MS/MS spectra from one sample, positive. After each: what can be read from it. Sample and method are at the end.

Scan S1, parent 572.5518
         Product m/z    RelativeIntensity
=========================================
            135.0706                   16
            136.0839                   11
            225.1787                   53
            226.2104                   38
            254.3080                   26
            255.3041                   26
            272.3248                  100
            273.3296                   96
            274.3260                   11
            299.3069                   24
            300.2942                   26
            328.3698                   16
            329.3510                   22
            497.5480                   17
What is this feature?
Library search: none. No formula scored well. RT = 22.6 min

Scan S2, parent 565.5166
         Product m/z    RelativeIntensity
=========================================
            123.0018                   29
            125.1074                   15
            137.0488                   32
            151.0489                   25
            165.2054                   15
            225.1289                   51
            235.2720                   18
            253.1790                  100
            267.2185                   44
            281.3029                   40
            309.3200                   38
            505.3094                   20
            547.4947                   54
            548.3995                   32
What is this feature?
Ion formula probably C36H69O4+. RT = 23.7 min

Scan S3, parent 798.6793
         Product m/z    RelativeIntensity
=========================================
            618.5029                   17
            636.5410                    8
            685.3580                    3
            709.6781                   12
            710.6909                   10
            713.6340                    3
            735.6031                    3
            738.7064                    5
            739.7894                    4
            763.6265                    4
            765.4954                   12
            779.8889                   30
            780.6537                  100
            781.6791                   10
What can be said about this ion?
Ion formula probably C47H92NO8+. A better scan would help confirm this. RT = 24.0 min

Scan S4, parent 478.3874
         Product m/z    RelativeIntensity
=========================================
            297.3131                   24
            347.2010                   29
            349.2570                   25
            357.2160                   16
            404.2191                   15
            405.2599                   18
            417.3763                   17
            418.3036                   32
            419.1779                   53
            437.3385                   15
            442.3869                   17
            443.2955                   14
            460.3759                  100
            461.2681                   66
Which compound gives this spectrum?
Composition C29H52NO4+; not identified further. Some main peaks are unassigned, so the spectrum may be mixed. RT = 24.8 min

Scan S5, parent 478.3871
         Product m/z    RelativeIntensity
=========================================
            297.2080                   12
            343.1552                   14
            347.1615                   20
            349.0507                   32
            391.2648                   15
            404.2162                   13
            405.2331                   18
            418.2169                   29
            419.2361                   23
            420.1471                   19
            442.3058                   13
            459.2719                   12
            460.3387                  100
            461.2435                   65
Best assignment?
Ion formula probably C29H52NO4+. Some main peaks are unassigned, so the spectrum may be mixed. RT = 27.0 min

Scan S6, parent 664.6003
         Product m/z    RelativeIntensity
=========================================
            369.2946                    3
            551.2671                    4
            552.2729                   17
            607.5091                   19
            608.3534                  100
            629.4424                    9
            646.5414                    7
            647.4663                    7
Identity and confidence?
Ion formula probably C45H78NO2+. A better scan would help confirm this. Some main peaks are unassigned, so the spectrum may be mixed. RT = 27.9 min

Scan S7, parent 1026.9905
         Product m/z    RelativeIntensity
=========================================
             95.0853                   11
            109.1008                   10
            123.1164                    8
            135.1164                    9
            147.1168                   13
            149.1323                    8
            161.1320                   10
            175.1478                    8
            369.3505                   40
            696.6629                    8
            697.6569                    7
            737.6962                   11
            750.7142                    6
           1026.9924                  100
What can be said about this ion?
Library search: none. No formula scored well. Low-mass fragments fit 161.1320 C12H17+, 149.1323 C11H17+, 147.1168 C11H15+, 135.1164 C10H15+, 123.1164 C9H15+, 109.1008 C8H13+, 95.0853 C7H11+. RT = 28.9 min

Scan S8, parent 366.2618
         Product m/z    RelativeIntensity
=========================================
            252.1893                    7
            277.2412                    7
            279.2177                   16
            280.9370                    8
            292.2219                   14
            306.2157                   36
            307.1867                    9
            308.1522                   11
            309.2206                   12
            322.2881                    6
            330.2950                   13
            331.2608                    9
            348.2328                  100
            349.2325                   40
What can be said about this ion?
Ion formula probably C21H36NO4+. A better scan would help confirm this. RT = 29.3 min

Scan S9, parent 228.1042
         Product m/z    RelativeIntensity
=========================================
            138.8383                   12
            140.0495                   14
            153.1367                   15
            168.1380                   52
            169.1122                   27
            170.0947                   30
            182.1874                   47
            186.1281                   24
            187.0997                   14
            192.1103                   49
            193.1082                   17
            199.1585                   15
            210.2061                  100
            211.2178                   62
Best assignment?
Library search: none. No formula scored well. Low-mass fragments fit 168.1380 C10H18NO+. RT = 30.0 min

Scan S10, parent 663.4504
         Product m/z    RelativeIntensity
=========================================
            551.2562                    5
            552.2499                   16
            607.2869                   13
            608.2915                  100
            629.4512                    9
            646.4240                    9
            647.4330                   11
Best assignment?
Composition C42H64O4P+; not identified further. A better scan would help confirm this. Some main peaks are unassigned, so the spectrum may be mixed. RT = 30.3 min

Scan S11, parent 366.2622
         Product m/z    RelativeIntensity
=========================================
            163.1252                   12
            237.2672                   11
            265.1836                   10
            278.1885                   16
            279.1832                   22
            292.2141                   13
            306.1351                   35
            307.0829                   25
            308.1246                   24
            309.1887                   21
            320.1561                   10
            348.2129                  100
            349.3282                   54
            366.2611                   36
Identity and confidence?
Ion formula probably C21H36NO4+. A better scan would help confirm this. Some main peaks are unassigned, so the spectrum may be mixed. RT = 31.2 min

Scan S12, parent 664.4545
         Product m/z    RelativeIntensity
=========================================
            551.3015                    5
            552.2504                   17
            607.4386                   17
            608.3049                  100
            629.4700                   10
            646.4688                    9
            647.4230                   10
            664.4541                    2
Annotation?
Ion formula probably C42H64O4P+. What was isolated is the M+1 isotope of that ion. RT = 31.7 min

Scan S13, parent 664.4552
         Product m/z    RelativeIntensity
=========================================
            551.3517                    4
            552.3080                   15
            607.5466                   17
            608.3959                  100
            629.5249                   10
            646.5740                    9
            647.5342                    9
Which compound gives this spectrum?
[M+H]+ of C42H63O4P; best candidate, uncertain: Tris(2,4-di-tert-butylphenyl)phosphate, CC(C)(C)c1ccc(OP(=O)(Oc2ccc(C(C)(C)C)cc2C(C)(C)C)Oc2ccc(C(C)(C)C)cc2C(C)(C)C)c(C(C)(C)C)c1. What was isolated is the M+1 isotope of that ion. RT = 33.1 min

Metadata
Mass spectrometer: LTQ Velos ETD
Method: lipidomics LC-MS/MS positive mode
Run type: pooled QC
Title: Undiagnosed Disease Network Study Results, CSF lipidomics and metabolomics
